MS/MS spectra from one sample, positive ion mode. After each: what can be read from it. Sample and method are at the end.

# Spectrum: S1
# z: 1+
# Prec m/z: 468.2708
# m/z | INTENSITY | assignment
155.0097 | 11 | 
166.0835 | 15 | 
218.0781 | 82 | C10H13NNaO3+
234.0730 | 51 | C10H13NNaO4+
235.0793 | 12 | 
252.0831 | 25 | 
255.1715 | 17 | 
257.1869 | 22 | 
313.2715 | 10 | 
350.1705 | 14 | 
409.2715 | 13 | 
427.2833 | 24 | 
432.2487 | 30 | 
450.2600 | 1000 | C26H37NNaO4+ (H2O lost)
451.2633 | 179 | 
468.2710 | 230 | C26H39NNaO5+ precursor
Call: C26H39NNaO5+; most likely C26H39NO5 as [M+Na]+. No structure assigned. Retention 6.4 min.

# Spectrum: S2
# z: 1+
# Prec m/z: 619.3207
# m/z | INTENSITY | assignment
69.0698 | 6 | 
81.0697 | 11 | C6H9+
93.0694 | 5 | 
95.0853 | 13 | C7H11+
109.1010 | 6 | 
121.0283 | 18 | C7H5O2+
159.0417 | 19 | C8H8NaO2+
161.0207 | 20 | C7H6NaO3+
190.0598 | 5 | 
191.0674 | 6 | 
217.0465 | 130 | C10H10NaO4+
218.0502 | 5 | 
384.1179 | 6 | 
385.1243 | 13 | C19H22NaO7+
407.2534 | 6 | 
425.2645 | 182 | C25H38NaO4+ (C10H10O4 lost)
426.2677 | 24 | 
466.2939 | 12 | 
619.3214 | 1000 | C35H48NaO8+ precursor
Call: C35H48NaO8+; most likely C35H48O8 as [M+Na]+. No structure assigned. Retention 6.5 min.

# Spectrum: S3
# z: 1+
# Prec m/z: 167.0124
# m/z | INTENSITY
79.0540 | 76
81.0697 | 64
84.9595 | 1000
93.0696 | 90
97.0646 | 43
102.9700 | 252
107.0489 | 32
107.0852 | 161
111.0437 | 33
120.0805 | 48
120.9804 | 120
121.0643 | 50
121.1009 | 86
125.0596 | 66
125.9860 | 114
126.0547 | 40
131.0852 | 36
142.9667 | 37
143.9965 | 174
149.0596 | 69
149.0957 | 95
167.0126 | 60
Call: Probably not a sample metabolite as such: calcium adduct ion, CaC5H7N2O2+. Retention 6.5 min.

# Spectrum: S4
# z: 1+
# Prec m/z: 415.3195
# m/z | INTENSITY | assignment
58.0653 | 1000 | 
69.0698 | 881 | C5H9+
73.0646 | 135 | C4H9O+
81.0697 | 245 | C6H9+
95.0853 | 150 | C7H11+
97.0646 | 784 | C6H9O+
99.0802 | 206 | C6H11O+
109.0645 | 399 | C7H9O+
115.0751 | 295 | C6H11O2+
119.0852 | 717 | C9H11+
171.1487 | 239 | 
199.1441 | 151 | 
217.0966 | 150 | 
253.1943 | 141 | C19H25+ (C8H18O3 lost)
256.1802 | 235 | 
269.1896 | 307 | C19H25O+ (C8H18O2 lost)
271.2046 | 253 | C19H27O+ (C8H16O2 lost)
302.1487 | 131 | 
312.1695 | 580 | 
397.3091 | 433 | C27H41O2+ (H2O lost)
398.2686 | 201 | 
415.3202 | 651 | C27H43O3+ precursor
Call: Ion formula C27H43O3+; adduct and structure open. Class: Steroids and steroid derivatives. Retention 6.5 min.

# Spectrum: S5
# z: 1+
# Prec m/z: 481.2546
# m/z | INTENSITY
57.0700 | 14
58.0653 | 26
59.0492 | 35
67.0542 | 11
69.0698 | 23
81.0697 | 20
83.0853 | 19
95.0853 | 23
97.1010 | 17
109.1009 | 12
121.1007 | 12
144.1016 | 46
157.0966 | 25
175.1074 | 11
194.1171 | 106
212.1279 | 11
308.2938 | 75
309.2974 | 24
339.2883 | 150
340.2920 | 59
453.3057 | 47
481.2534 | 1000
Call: Ion formula C27H38NaO6+; adduct and structure open. This ion alone may not settle the call. Retention 6.5 min.

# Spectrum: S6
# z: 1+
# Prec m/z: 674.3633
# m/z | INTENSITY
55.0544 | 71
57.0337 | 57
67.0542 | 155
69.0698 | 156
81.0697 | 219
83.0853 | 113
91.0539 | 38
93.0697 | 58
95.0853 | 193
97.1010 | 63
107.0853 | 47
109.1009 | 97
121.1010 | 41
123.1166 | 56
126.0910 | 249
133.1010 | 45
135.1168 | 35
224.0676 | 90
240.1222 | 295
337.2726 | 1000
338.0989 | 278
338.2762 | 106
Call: By mass alone: 126.0910 C7H12NO+, 123.1166 C9H15+, 109.1009 C8H13+, 97.1010 C7H13+, 95.0853 C7H11+, 93.0697 C7H9+, 83.0853 C6H11+, 81.0697 C6H9+, 69.0698 C5H9+, 67.0542 C5H7+, 57.0337 C3H5O+, 55.0544 C4H7+. Formula: undetermined. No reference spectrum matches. Retention 6.5 min.

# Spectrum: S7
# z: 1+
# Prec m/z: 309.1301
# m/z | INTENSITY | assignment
55.0544 | 28 | C4H7+
57.0699 | 27 | C4H9+
67.0542 | 29 | C5H7+
69.0697 | 28 | C5H9+
81.0332 | 21 | C5H5O+
81.0697 | 35 | C6H9+
83.0853 | 41 | C6H11+
93.0695 | 26 | C7H9+
95.0852 | 36 | C7H11+
98.0598 | 25 | 
107.0853 | 28 | C8H11+
109.0645 | 55 | C7H9O+
135.0798 | 26 | C9H11O+ (C5H11NaO5 lost)
137.0595 | 52 | C8H9O2+ (C6H13NaO4 lost)
138.0627 | 35 | 
161.0596 | 27 | C10H9O2+ (C4H13NaO4 lost)
167.0883 | 23 | 
207.0644 | 27 | C11H11O4+ (C3H11NaO2 lost)
245.0954 | 20 | 
273.1259 | 52 | 
291.1946 | 24 | 
309.1296 | 1000 | C14H22NaO6+ precursor
Call: Ion formula probably C14H22NaO6+. This scan alone may not settle the call. Retention 6.6 min.

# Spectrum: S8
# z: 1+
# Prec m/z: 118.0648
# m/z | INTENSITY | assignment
53.0388 | 116 | C4H5+ (C4H3N lost)
54.0423 | 11 | 
55.0181 | 16 | 
55.0544 | 49 | 
57.0700 | 26 | 
58.0652 | 94 | 
59.0731 | 57 | 
60.0444 | 86 | 
65.0385 | 18 | 
72.0442 | 18 | 
72.0806 | 323 | 
91.0540 | 1000 | C7H7+ (HCN lost)
95.0490 | 243 | 
99.0992 | 14 | 
100.0391 | 17 | 
100.0752 | 14 | 
100.1119 | 136 | 
105.0444 | 49 | 
118.0648 | 860 | C8H8N+ precursor
Call: Ion formula probably C8H8N+. Class: Benzene and substituted derivatives. Retention 6.6 min.

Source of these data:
Organism: Alternaria
Mass spectrometer: Q Exactive
Preparation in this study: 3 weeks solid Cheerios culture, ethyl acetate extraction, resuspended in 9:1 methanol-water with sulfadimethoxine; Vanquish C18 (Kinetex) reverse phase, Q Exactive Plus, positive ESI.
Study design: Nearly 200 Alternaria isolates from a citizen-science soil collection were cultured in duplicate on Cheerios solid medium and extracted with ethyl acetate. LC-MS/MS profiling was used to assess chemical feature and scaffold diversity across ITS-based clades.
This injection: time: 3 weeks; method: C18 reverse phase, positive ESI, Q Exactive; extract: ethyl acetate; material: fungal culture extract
Data set: Chemical and Genetic Fungal Diversity
Repository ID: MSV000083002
